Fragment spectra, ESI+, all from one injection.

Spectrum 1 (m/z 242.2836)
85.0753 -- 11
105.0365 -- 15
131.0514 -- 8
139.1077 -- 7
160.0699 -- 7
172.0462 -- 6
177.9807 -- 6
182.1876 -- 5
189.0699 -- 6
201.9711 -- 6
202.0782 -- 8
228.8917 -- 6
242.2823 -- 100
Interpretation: Tentative composition C16H36N+. It comes off at 12.9 min.

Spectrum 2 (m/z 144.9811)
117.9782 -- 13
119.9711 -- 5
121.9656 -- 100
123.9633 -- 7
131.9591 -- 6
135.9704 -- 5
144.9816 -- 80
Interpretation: Reads as inorganic or metal-containing ion. Confidence 0.80. It comes off at 12.7 min.

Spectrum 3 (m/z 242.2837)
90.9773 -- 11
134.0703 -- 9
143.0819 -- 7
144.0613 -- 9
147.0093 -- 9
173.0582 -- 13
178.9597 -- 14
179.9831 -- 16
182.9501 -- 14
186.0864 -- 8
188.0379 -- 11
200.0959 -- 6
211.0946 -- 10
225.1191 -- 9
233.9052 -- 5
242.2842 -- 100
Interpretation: Tentative composition C16H36N+. It comes off at 12.9 min.

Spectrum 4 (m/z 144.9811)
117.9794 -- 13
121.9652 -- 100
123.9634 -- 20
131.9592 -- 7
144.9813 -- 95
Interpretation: Reads as inorganic or metal-containing ion. Confidence 0.80. It comes off at 12.7 min.

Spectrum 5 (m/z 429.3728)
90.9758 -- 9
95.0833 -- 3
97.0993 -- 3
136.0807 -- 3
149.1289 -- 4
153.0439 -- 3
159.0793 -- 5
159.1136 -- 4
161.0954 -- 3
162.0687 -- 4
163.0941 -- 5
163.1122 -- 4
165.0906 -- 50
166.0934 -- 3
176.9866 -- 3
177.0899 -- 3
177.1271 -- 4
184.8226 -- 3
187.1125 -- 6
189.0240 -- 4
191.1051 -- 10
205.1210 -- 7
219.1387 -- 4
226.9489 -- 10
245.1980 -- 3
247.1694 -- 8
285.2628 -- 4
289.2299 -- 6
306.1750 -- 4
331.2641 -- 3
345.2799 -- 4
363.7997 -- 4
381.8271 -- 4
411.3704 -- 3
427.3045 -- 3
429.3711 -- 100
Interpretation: Tentative composition C29H49O2+. Confidence 0.66. It comes off at 12.5 min.
Assigned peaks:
  159.0793: C11H11O+
  161.0954: C11H13O+
  165.0906: C10H13O2+
  177.0899: C11H13O2+
  177.1271: C12H17O+
  191.1051: C12H15O2+
  205.1210: C13H17O2+
  429.3711: C29H49O2+ (precursor)

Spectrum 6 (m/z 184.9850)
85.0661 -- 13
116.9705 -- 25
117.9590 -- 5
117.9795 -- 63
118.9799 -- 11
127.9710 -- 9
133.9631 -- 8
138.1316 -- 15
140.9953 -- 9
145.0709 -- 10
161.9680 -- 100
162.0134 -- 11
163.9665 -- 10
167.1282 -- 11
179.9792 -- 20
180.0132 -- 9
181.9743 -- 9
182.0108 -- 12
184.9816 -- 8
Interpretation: Reads as inorganic or metal-containing ion. Confidence 0.80. It comes off at 12.9 min.

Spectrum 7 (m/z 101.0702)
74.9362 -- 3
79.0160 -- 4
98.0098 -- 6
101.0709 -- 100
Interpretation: Tentative composition C4H9N2O+. It comes off at 12.8 min.

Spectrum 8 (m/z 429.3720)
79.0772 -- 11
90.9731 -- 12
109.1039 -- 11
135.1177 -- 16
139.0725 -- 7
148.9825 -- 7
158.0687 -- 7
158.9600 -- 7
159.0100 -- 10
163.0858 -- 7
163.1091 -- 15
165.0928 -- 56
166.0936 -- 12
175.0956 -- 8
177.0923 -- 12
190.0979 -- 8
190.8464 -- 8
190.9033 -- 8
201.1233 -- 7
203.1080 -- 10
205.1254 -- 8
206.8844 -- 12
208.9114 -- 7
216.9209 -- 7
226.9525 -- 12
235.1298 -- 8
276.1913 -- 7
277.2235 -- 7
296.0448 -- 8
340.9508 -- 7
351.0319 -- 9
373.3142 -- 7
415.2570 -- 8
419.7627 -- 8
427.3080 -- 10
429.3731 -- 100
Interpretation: Composition C29H49O2+; not identified further. A better scan would help confirm this. Some main peaks are unassigned, so the spectrum may be mixed. It comes off at 12.7 min.

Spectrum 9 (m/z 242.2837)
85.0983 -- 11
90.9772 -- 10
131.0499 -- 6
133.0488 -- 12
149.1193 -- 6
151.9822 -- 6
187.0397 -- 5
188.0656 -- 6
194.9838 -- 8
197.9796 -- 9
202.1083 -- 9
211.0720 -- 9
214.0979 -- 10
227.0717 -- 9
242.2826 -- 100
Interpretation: Tentative composition C16H36N+. It comes off at 13.0 min.

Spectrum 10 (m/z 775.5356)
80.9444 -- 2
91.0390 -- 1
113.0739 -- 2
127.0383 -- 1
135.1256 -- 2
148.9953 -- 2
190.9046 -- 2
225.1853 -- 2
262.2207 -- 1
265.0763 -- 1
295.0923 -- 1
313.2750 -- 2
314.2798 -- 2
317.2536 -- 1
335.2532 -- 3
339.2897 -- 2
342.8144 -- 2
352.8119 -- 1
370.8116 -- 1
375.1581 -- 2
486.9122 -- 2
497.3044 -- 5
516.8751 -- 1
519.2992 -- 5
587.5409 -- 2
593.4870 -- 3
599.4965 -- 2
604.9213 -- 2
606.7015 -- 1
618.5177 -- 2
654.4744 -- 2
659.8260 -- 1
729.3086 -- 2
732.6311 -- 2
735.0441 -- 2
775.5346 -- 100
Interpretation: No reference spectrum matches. Formula: undetermined. By mass alone: 127.0383 C6H7O3+, 91.0390 C3H7O3+. It comes off at 13.0 min.

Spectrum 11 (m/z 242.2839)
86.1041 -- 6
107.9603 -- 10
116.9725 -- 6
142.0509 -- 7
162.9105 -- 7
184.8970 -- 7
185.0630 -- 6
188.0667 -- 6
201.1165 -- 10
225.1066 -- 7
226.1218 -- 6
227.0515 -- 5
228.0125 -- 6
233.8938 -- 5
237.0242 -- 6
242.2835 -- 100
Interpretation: Tentative composition C16H36N+. It comes off at 12.8 min.

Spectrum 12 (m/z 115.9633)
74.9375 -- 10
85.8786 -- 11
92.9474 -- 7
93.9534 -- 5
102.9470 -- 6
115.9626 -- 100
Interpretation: Reads as inorganic or metal-containing ion. Confidence 0.65. It comes off at 12.8 min.

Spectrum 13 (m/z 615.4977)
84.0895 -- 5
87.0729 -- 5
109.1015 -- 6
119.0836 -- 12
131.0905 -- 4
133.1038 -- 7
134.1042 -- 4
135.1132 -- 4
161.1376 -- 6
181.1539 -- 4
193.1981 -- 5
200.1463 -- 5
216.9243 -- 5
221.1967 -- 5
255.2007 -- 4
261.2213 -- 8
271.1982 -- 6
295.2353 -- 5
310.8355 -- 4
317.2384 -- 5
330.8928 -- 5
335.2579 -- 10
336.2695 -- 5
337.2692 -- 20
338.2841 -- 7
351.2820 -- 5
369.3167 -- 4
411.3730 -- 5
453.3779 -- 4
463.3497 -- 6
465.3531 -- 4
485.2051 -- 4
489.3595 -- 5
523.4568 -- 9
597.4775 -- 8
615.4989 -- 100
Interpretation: Tentative composition C39H67O5+. It comes off at 12.5 min.

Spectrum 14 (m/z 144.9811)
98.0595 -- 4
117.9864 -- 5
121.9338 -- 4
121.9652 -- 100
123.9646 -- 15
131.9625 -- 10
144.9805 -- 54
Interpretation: Reads as inorganic or metal-containing ion. Confidence 0.80. It comes off at 12.8 min.

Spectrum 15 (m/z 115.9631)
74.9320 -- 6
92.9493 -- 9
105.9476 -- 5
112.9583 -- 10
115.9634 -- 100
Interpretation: Reads as inorganic or metal-containing ion. Confidence 0.65. It comes off at 12.7 min.

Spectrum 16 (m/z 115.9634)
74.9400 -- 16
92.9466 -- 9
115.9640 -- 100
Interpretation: Reads as inorganic or metal-containing ion. A better scan would help confirm this. Confidence 0.75. It comes off at 12.6 min.

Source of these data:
Organism: Citrus sinensis
Instrument: maXis 4G
Preparation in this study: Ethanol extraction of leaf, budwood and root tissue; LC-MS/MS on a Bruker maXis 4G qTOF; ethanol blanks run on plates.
Extract: ethanol
Setting: orchard grove
Material: Leaf
Strain: Ruby Red scion
Genotype: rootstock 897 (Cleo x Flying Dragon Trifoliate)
Disease rating: 2.5
Title: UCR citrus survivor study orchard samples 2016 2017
